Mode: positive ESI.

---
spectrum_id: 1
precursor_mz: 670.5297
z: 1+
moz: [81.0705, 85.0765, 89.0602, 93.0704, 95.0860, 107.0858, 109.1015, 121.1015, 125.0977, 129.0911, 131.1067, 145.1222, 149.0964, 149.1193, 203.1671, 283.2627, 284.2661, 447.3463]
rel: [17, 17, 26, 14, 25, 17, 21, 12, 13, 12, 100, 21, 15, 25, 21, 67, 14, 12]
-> By mass alone: 145.1222 C8H17O2+, 131.1067 C7H15O2+, 129.0911 C7H13O2+, 109.1015 C8H13+, 107.0858 C8H11+, 95.0860 C7H11+, 93.0704 C7H9+, 89.0602 C4H9O2+, 85.0765 C4H9N2+, 81.0705 C6H9+. Elutes at 5.8 min.

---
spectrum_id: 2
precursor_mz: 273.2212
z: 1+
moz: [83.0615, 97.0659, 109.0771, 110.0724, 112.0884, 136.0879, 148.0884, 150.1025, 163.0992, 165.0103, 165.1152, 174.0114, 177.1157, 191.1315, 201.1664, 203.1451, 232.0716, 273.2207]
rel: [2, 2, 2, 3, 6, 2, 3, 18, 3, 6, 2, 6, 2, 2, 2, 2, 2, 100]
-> Best ion formula, uncertain: C19H29O+. This scan alone may not settle the call. Elutes at 6.7 min.

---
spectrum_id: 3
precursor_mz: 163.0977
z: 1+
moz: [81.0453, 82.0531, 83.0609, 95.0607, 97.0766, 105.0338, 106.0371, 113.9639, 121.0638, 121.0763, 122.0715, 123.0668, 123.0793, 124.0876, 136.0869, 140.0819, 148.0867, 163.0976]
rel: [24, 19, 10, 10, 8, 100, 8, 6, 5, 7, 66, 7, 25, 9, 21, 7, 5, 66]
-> Ion formula C8H11N4+; adduct and structure open. (p = 1.00). Elutes at 5.8 min.
Peaks:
- 81.0453: C4H5N2+
- 83.0609: C4H7N2+
- 95.0607: C5H7N2+
- 97.0766: C5H9N2+
- 121.0763: C7H9N2+
- 122.0715: C6H8N3+
- 124.0876: C6H10N3+
- 136.0869: C7H10N3+
- 163.0976: precursor

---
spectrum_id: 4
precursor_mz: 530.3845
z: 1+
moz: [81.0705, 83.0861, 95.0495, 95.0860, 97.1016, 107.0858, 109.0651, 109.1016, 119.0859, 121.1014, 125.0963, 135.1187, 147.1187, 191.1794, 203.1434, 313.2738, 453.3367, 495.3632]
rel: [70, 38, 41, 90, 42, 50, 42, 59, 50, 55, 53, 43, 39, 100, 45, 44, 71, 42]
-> Best ion formula, uncertain: C32H52NO5+. (p = 0.56). Elutes at 5.8 min.
Peaks:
- 81.0705: C6H9+
- 83.0861: C6H11+
- 95.0495: C6H7O+
- 95.0860: C7H11+
- 97.1016: C7H13+
- 107.0858: C8H11+
- 109.0651: C7H9O+
- 109.1016: C8H13+
- 119.0859: C9H11+
- 191.1794: C14H23+
- 203.1434: C14H19O+
- 313.2738: C19H37O3+
- 453.3367: C30H45O3+

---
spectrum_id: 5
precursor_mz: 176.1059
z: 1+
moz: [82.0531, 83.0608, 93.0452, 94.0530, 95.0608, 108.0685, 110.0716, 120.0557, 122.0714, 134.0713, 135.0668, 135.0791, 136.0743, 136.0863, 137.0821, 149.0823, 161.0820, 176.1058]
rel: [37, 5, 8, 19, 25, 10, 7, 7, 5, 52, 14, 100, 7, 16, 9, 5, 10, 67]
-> Best ion formula, uncertain: C11H14NO+. The call may need more than this one scan. Elutes at 6.0 min.

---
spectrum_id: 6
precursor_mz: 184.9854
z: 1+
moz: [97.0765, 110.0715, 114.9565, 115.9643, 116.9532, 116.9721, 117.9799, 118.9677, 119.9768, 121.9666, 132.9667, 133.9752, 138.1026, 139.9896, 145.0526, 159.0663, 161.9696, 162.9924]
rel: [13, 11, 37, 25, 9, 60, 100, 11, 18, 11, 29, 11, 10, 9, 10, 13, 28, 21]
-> Likely inorganic or metal-containing ion. (p = 0.80). Elutes at 6.5 min.

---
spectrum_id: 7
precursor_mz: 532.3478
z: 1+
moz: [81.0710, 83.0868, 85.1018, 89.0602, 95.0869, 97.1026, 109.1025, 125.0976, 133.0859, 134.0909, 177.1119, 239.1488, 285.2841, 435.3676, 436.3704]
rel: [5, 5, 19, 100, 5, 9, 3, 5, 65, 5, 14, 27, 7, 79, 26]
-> By mass alone: 89.0602 C4H9O2+, 85.1018 C6H13+. Elutes at 6.0 min.

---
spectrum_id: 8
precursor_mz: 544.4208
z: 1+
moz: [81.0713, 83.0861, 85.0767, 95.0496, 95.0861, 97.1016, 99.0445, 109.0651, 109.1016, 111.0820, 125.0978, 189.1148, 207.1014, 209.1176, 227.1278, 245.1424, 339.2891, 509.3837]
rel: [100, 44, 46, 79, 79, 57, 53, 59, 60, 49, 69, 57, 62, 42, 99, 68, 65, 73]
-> Ion formula C30H58NO7+; adduct and structure open. (p = 0.95). Elutes at 5.9 min.
Peaks:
- 83.0861: C6H11+
- 95.0496: C6H7O+
- 95.0861: C7H11+
- 97.1016: C7H13+
- 99.0445: C5H7O2+
- 109.0651: C7H9O+
- 109.1016: C8H13+
- 189.1148: C12H15NO+•
- 207.1014: C12H15O3+
- 209.1176: C12H17O3+
- 227.1278: C12H19O4+
- 339.2891: C21H39O3+
- 509.3837: C30H53O6+

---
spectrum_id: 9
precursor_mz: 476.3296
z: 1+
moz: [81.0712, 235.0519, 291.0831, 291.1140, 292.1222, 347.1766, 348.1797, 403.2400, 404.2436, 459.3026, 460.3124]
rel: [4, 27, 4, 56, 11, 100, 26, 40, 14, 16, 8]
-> [M+NH4]+ of C28H43O3P; best candidate, uncertain: bis(2,4-ditert-butylphenyl) hydrogen phosphite, CC(C)(C)c1ccc(OP(O)Oc2ccc(C(C)(C)C)cc2C(C)(C)C)c(C(C)(C)C)c1. Likely class: Benzene and substituted derivatives. (p = 0.58). Elutes at 6.1 min.
Chance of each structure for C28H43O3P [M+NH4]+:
- 0.58 bis(2,4-ditert-butylphenyl) hydrogen phosphite, CC(C)(C)c1ccc(OP(O)Oc2ccc(C(C)(C)C)cc2C(C)(C)C)c(C(C)(C)C)c1
- 0.42 something else
Peaks:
- 235.0519: C12H12O3P+
- 291.1140: C16H20O3P+
- 292.1222: C16H21O3P+•
- 347.1766: C20H28O3P+
- 403.2400: C24H36O3P+
- 459.3026: C28H44O3P+

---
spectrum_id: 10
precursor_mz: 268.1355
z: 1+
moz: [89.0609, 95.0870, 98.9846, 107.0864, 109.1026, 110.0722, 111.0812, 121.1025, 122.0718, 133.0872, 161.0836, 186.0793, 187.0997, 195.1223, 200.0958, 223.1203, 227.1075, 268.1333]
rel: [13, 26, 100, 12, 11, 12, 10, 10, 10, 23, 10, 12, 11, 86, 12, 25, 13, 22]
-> By mass alone: 111.0812 C7H11O+. Elutes at 6.6 min.

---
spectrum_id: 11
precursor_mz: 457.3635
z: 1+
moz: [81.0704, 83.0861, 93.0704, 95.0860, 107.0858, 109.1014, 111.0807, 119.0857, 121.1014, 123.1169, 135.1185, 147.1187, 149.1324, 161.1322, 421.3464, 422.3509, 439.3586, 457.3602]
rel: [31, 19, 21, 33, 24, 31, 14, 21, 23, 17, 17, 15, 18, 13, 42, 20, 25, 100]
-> By mass alone: 161.1322 C12H17+, 149.1324 C11H17+, 123.1169 C9H15+, 119.0857 C9H11+, 111.0807 C7H11O+, 109.1014 C8H13+, 107.0858 C8H11+, 95.0860 C7H11+, 93.0704 C7H9+, 83.0861 C6H11+, 81.0704 C6H9+. Elutes at 5.8 min.

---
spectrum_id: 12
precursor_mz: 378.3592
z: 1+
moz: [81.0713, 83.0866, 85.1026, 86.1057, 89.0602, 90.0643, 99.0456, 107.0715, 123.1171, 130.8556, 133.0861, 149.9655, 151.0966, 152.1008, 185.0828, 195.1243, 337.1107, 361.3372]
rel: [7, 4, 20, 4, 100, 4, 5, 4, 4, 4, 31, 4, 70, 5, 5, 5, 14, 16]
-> By mass alone: 151.0966 C6H15O4+, 89.0602 C4H9O2+. Elutes at 6.2 min.

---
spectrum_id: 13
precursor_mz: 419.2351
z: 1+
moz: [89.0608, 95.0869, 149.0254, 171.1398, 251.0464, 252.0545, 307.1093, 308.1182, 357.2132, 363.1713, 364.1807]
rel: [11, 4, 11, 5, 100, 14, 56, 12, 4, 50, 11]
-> Best ion formula, uncertain: C24H36O4P+. (p = 0.64). Elutes at 6.4 min.
Peaks:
- 251.0464: C12H12O4P+
- 252.0545: C12H13O4P+•
- 307.1093: C16H20O4P+
- 308.1182: C16H21O4P+•
- 363.1713: C20H28O4P+
- 364.1807: C20H29O4P+•

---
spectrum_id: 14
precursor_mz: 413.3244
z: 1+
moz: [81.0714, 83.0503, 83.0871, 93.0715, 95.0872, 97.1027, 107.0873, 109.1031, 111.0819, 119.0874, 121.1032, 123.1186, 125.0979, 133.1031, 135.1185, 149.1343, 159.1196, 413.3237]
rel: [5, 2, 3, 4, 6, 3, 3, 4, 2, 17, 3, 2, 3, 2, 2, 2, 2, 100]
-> Ion formula C22H46NaO5+; adduct and structure open. This ion alone may not settle the call. Elutes at 5.8 min.

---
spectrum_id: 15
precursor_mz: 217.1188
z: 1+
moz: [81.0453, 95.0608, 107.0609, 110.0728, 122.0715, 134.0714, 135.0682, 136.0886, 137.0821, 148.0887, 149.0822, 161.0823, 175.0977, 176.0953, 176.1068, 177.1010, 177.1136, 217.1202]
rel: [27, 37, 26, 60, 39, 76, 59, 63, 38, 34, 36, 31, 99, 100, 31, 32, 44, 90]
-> Best ion formula, uncertain: C10H13N6+. This scan alone may not settle the call. Elutes at 6.9 min.

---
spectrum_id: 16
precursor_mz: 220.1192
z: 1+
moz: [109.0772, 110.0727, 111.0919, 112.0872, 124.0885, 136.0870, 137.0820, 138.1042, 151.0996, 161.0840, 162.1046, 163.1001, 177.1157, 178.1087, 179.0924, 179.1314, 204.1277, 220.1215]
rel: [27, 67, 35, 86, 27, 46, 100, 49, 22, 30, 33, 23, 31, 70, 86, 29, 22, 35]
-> Best ion formula, uncertain: C10H14N5O+. (p = 0.69). Elutes at 6.9 min.
Peaks:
- 111.0919: C6H11N2+
- 112.0872: C5H10N3+
- 136.0870: C7H10N3+
- 137.0820: C6H9N4+
- 178.1087: C8H12N5+
- 179.0924: C8H11N4O+
- 220.1215: precursor

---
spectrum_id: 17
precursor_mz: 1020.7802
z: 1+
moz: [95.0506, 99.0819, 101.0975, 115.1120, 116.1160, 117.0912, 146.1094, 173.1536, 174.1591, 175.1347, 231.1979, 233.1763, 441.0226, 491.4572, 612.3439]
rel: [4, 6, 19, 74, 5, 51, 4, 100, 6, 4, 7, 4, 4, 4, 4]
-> Best ion formula, uncertain: C52H110NO17+. (p = 0.64). Elutes at 6.1 min.
Chance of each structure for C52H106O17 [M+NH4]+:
- 0.48 CCCCOCC(C)OCC(C)OCC(C)OCC(C)OCC(C)OCC(C)OCC(C)OCC(C)OCC(C)OCC(C)OCC(C)OCC(C)OCC(C)OCC(C)OCC(C)OCC(C)O
- 0.52 something else
Peaks:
- 115.1120: C7H15O+
- 117.0912: C6H13O2+
- 173.1536: C10H21O2+

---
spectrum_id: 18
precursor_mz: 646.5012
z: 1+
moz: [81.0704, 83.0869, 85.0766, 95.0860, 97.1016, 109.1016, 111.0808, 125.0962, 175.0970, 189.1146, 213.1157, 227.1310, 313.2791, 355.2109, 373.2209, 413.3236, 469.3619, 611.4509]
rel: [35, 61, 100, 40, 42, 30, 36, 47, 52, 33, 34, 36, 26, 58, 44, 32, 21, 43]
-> By mass alone: 111.0808 C7H11O+, 109.1016 C8H13+, 97.1016 C7H13+, 95.0860 C7H11+, 85.0766 C4H9N2+, 81.0704 C6H9+. Elutes at 6.0 min.

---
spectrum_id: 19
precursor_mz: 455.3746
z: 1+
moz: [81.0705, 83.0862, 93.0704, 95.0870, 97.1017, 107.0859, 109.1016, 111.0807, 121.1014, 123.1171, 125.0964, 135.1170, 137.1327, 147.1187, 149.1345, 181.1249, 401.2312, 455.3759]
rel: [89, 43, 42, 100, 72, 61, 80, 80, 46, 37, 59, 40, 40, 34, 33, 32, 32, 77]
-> By mass alone: 137.1327 C10H17+, 135.1170 C10H15+, 123.1171 C9H15+, 111.0807 C7H11O+, 109.1016 C8H13+, 107.0859 C8H11+, 97.1017 C7H13+, 93.0704 C7H9+, 83.0862 C6H11+, 81.0705 C6H9+. Elutes at 5.9 min.

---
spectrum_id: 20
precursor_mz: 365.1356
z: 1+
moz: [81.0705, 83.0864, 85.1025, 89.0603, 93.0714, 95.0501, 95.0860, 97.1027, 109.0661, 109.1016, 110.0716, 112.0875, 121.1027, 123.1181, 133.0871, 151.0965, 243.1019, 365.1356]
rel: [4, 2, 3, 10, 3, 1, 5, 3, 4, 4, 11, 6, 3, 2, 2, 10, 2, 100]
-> Best ion formula, uncertain: C20H22NaO5+. (p = 0.59). Elutes at 5.8 min.
Peaks:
- 81.0705: C6H9+
- 83.0864: C6H11+
- 95.0501: C6H7O+
- 95.0860: C7H11+
- 109.1016: C8H13+
- 151.0965: C6H15O4+
- 243.1019: C15H15O3+
- 365.1356: precursor

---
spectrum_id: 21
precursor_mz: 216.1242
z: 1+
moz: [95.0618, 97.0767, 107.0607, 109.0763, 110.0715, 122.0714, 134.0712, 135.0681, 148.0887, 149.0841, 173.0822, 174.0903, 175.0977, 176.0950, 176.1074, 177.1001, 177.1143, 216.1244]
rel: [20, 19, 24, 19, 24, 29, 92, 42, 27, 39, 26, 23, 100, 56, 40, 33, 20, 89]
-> Ion formula C11H14N5+; adduct and structure open. This scan alone may not settle the call. Elutes at 6.4 min.

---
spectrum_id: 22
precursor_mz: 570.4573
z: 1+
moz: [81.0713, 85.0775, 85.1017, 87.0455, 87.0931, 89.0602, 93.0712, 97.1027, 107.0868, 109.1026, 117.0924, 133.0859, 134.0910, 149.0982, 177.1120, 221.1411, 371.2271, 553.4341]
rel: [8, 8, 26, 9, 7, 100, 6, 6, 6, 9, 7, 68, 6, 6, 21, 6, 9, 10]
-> Likely formula C29H60O9 ([M+NH4]+, ion C29H64NO9+). This scan alone may not settle the call. (p = 0.86). Elutes at 6.0 min.
Chance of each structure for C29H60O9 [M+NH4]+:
- 0.16 CCCCCCCCCCCCCOCCOCCOCCOCCOCCOCCOCCOCCO
- 0.84 something else
Peaks:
- 85.1017: C6H13+
- 89.0602: C4H9O2+
- 177.1120: C8H17O4+
- 371.2271: C16H35O9+

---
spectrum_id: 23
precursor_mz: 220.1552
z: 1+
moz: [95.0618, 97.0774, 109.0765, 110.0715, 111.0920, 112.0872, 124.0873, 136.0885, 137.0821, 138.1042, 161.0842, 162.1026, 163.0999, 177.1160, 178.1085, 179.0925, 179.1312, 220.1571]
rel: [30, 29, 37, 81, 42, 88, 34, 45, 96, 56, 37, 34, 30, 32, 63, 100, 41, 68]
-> Neutral losses: C3H6 to 178.1085. By mass alone: 162.1026 C9H12N3+, 137.0821 C6H9N4+, 111.0920 C6H11N2+, 109.0765 C6H9N2+. Elutes at 6.6 min.

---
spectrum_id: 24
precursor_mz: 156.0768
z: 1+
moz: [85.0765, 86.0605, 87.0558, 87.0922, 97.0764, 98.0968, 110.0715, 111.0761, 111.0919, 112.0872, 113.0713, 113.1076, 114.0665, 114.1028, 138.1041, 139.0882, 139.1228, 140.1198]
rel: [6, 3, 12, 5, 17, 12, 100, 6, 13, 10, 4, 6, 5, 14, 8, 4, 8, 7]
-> [M+H]+ of C6H9N3O2; best candidate, uncertain: histidine, NC(Cc1c[nH]cn1)C(=O)O. (p = 0.61). Elutes at 6.7 min.
Chance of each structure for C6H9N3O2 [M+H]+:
- 0.61 histidine, NC(Cc1c[nH]cn1)C(=O)O
- 0.39 something else
Peaks:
- 85.0765: C4H9N2+
- 87.0558: C3H7N2O+
- 97.0764: C5H9N2+
- 110.0715: C5H8N3+
- 112.0872: C5H10N3+
- 114.0665: C4H8N3O+

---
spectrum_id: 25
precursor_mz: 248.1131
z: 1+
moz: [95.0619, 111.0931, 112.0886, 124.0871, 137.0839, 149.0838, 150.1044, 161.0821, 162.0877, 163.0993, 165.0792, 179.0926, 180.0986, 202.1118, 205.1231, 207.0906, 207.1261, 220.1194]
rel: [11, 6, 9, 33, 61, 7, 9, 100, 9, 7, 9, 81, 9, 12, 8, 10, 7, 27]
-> Best ion formula, uncertain: C11H14N5O2+. (p = 0.61). Elutes at 6.7 min.
Peaks:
- 124.0871: C6H10N3+
- 137.0839: C8H11NO+•
- 161.0821: C8H9N4+
- 179.0926: C8H11N4O+
- 220.1194: C10H14N5O+

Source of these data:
Source given for the study: Bike
Instrument: Q Exactive
Preparation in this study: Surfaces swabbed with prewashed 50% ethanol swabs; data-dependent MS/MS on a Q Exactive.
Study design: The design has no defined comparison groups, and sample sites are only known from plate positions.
Sample: extract: 50% ethanol swab; material: swab of bike, helmet or lock surface; setting: bike and helmet surfaces
Data set: Wide MS Course Human Habitat Group 1
